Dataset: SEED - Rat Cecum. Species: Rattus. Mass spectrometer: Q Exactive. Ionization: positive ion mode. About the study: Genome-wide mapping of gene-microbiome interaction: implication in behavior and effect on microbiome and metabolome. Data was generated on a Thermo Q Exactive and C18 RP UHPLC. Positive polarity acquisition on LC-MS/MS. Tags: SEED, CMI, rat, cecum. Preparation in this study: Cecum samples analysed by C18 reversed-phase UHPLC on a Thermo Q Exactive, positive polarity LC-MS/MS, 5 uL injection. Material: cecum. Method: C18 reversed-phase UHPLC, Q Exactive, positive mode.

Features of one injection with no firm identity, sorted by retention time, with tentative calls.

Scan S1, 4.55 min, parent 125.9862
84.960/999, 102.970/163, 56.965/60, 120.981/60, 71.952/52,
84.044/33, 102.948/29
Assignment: Likely calcium adduct ion: CaC3H4NO2+. Estimated probability 0.65.

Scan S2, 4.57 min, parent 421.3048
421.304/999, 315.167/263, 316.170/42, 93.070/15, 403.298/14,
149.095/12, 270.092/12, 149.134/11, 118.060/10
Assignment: Ion formula probably C24H41N2O4+. A better scan would help confirm this.

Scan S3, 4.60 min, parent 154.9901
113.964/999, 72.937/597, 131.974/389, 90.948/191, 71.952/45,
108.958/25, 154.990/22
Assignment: Reads as inorganic or metal-containing ion. Estimated probability 0.80.
